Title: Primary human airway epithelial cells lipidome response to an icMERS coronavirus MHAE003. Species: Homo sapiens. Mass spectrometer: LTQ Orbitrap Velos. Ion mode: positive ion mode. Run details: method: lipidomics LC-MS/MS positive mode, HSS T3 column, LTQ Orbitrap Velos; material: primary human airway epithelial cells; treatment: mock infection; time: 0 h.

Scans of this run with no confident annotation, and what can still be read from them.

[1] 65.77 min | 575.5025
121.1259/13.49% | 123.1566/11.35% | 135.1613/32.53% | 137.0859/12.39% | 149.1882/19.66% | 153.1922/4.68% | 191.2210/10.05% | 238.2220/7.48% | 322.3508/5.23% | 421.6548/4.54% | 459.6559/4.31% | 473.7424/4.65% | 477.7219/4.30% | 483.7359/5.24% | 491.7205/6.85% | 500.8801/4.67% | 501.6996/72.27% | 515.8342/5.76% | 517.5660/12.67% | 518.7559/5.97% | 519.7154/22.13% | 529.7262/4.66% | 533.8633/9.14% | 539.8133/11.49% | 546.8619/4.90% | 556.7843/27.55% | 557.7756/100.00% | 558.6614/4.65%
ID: Reads as inorganic or metal-containing ion. Confidence 0.65.

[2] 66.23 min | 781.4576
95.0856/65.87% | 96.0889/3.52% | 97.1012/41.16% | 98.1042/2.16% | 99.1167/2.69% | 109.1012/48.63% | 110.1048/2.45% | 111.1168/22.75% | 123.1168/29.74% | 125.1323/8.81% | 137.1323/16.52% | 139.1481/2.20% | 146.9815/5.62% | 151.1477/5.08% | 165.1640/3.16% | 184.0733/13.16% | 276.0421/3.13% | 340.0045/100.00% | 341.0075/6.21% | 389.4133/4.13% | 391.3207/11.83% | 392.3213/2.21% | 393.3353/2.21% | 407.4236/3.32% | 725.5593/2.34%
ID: Fragments with one fitting formula: 109.1012 C8H13+, 97.1012 C7H13+, 95.0856 C7H11+.

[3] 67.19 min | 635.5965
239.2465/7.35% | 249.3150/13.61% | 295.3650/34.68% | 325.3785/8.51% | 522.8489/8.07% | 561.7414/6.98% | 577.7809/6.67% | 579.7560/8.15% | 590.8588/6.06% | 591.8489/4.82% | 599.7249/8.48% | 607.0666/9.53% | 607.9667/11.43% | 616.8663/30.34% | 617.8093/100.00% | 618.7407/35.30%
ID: Reads as inorganic or metal-containing ion. Confidence 0.65.

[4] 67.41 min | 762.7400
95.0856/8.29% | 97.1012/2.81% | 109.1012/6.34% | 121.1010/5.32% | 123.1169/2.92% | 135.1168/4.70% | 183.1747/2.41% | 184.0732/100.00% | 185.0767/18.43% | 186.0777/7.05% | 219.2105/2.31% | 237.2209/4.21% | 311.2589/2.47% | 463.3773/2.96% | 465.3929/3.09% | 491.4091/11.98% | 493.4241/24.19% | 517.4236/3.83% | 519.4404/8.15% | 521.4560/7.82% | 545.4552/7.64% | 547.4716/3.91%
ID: Fragments with one fitting formula: 121.1010 C9H13+, 109.1012 C8H13+, 95.0856 C7H11+.

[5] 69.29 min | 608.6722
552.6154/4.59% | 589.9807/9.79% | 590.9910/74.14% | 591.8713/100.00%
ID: Reads as inorganic or metal-containing ion. Confidence 0.65.

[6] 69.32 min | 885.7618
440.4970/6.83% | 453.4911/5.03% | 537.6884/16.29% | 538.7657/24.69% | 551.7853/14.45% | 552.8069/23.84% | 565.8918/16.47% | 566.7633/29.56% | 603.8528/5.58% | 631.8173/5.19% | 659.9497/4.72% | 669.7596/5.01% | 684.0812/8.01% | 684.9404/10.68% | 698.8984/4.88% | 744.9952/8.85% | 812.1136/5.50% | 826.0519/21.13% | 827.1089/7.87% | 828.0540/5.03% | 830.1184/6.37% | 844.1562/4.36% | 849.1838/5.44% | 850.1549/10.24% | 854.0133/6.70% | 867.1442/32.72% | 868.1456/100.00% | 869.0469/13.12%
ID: Composition C55H101N2O6+; not identified further. Another ion of the same compound would help confirm this.

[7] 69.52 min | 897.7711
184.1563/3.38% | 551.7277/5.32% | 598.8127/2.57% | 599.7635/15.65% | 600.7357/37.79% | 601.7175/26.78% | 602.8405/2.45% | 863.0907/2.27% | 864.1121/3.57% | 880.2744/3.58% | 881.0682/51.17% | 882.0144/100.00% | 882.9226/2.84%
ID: Composition C57H102NO6+; not identified further. What was isolated is the M+1 isotope of that ion.

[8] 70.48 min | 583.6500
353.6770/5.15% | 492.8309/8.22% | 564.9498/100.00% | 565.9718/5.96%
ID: Reads as inorganic or metal-containing ion. Confidence 0.65.

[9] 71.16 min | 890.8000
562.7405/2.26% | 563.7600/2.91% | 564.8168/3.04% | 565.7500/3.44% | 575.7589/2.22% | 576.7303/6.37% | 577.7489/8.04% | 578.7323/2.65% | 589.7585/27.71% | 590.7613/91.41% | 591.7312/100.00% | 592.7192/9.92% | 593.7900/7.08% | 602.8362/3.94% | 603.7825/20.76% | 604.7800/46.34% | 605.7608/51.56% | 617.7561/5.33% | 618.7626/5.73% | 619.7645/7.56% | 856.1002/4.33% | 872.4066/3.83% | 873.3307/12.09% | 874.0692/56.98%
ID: Best ion formula, uncertain: C56H106NO6+. What was isolated is the M+2 isotope of that ion.

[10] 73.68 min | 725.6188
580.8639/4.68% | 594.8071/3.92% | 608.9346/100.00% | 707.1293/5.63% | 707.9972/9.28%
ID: Composition C49H82NaO2+; not identified further. This scan alone may not settle the call.

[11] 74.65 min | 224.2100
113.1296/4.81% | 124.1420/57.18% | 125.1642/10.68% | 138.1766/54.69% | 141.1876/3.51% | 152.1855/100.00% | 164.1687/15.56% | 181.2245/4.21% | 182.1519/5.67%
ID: Composition C13H26N3+; not identified further. This scan alone may not settle the call. Some main peaks are unassigned, so the spectrum may be mixed.

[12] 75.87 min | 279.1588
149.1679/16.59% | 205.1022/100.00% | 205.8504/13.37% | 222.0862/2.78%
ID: Best ion formula, uncertain: C16H23O4+.

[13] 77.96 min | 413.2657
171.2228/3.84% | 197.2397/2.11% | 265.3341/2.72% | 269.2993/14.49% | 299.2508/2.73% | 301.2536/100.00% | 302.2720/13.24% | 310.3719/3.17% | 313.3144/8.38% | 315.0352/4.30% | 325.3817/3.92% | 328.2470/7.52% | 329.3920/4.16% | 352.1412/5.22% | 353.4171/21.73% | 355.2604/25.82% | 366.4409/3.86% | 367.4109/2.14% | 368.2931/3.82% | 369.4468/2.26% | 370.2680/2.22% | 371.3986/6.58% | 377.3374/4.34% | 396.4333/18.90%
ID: Best ion formula, uncertain: C24H38NaO4+. Confidence 0.59.
Candidates for C24H38O4 [M+Na]+, with the chance of each: 3a,7k-chenodeoxy-cholic-acid, CC(CCC(=O)O)C1CCC2C3C(=O)CC4CC(O)CCC4(C)C3CCC12C 0.27 | 12-Ketolithocholic acid, CC(CCC(=O)O)C1CCC2C3CCC4CC(O)CCC4(C)C3CC(=O)C12C 0.04 | other 0.69

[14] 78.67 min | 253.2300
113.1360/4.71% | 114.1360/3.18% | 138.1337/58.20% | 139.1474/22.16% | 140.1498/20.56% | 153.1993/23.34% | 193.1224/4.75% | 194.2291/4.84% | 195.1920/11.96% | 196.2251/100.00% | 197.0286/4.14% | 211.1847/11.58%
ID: Precursor loses C3H6 to 211.1847.

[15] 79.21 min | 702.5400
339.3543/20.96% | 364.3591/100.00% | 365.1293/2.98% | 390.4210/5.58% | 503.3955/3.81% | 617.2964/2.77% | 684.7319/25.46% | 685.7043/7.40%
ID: Ranked ion formulas (unconfirmed): C39H77NO7P+, score 0.32.
